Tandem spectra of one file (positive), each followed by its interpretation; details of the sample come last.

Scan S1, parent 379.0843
107.0517 / 739 [C4H11OS+], 121.0661 / 94, 133.0679 / 999 [C6H13OS+], 145.0672 / 185, 147.0839 / 109, 152.0713 / 108, 159.0828 / 138, 174.0733 / 78, 180.0701 / 92, 187.0067 / 404 [C7H7O4S+], 187.0827 / 113, 201.0984 / 81, 229.0953 / 108, 235.1165 / 131, 241.0985 / 79, 244.1003 / 133, 245.0972 / 107, 253.1249 / 98, 257.0993 / 163 [C16H17OS+], 263.1064 / 267, 284.0885 / 96, 344.9700 / 112
Best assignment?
Tentative composition C18H19O7S+. Retention 198 s.
Candidates for C18H18O7S [M+H]+, with the chance of each: 0.40 Enterolactone 3'-sulfate, O=C1OCC(Cc2cccc(O)c2)C1Cc1cccc(OS(=O)(=O)O)c1; 0.03 Enterolactone 3''-sulfate, O=C1OCC(Cc2cccc(OS(=O)(=O)O)c2)C1Cc1cccc(O)c1; 0.57 not listed

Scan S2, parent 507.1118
107.0515 / 109, 111.0878 / 72, 126.0282 / 128, 133.0661 / 158, 143.0872 / 77, 157.1012 / 91 [C12H13+], 159.1229 / 72, 173.1332 / 143 [C13H17+], 183.1188 / 78, 185.1347 / 122, 199.1472 / 479 [C15H19+], 200.1525 / 154, 236.0610 / 227, 263.1075 / 93 [C18H15O2+], 265.2036 / 81, 281.1208 / 107, 307.2070 / 75, 325.2164 / 221, 331.0800 / 999 [C17H15O7+], 332.0809 / 158, 432.2174 / 91, 450.2314 / 85
Identity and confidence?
Tentative composition C23H23O13+. Retention 214 s.

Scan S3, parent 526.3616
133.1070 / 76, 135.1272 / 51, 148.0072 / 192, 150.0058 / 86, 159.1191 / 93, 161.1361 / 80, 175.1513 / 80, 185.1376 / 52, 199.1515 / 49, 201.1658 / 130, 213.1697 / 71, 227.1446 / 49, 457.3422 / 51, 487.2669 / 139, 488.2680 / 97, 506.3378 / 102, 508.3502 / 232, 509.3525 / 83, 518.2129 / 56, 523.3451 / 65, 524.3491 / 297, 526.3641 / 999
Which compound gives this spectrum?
No confident match or formula. Retention 289 s.

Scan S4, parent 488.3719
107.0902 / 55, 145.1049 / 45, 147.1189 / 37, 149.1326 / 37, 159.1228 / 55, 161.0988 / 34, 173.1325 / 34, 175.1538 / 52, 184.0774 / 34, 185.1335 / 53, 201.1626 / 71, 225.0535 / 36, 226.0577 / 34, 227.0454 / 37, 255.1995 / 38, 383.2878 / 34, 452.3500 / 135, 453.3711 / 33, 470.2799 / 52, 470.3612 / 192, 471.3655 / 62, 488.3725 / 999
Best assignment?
Ion formula C30H50NO4+; adduct and structure open. Retention 279 s.

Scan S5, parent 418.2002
98.0657 / 188, 107.0456 / 112 [C2H7N2O3+], 116.0751 / 363, 118.0906 / 101, 121.0974 / 132 [C4H13N2O2+], 123.0499 / 145, 124.0475 / 101, 133.0681 / 110 [C6H13OS+], 137.0649 / 220, 151.0766 / 296 [C9H11O2+], 152.0830 / 103, 162.0633 / 123, 167.0869 / 107 [C13H11+], 189.0939 / 138 [C9H17O2S+], 189.9969 / 125, 190.0534 / 999 [C7H12NO3S+], 192.0470 / 119 [C10H10NOS+], 205.1127 / 122, 211.1459 / 173, 229.1515 / 275, 233.1180 / 205 [C14H17O3+], 416.2180 / 98
What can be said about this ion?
Tentative composition C18H32N3O6S+. Retention 181 s.
Candidates for C18H31N3O6S [M+H]+, with the chance of each: 0.06 CC(=O)NC(CCS(C)=O)C(=O)NC(CC(C)C)C(=O)N1CCCC1C(=O)O (in silico); 0.04 CCC(C)C(NC(=O)C(CCS(C)=O)NC(C)=O)C(=O)N1CCCC1C(=O)O (in silico); 0.90 not listed

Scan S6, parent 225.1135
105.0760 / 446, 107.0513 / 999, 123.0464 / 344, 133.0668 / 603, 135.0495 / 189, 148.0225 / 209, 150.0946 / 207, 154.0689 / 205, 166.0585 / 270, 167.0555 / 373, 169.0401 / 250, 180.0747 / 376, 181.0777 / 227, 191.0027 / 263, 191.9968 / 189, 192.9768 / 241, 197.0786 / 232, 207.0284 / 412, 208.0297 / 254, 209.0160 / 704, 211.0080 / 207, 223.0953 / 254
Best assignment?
No annotation. Retention 185 s.

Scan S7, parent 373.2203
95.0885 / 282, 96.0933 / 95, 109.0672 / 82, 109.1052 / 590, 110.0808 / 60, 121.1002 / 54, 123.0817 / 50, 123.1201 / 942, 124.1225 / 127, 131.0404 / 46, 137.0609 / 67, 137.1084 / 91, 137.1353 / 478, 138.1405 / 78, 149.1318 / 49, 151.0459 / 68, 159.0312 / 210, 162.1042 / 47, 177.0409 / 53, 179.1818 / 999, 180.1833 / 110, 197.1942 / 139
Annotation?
Likely formula C19H32O7 ([M+H]+, ion C19H33O7+). Much of the strong signal is not assigned to this ion. Retention 205 s.

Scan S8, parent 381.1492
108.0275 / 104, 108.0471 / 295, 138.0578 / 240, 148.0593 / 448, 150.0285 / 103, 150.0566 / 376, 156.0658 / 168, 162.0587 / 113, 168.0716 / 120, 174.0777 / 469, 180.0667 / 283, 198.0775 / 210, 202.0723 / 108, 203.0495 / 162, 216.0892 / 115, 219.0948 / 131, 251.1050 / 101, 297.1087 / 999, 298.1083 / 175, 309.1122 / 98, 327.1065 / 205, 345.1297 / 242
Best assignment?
Neutral losses: 2 H2O to 345.1297. Retention 26 s.

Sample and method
Source given for the study: animalia
MS platform: maXis
Preparation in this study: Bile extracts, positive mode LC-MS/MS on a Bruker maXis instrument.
Material: bile
Method: positive mode LC-MS/MS, maXis
Data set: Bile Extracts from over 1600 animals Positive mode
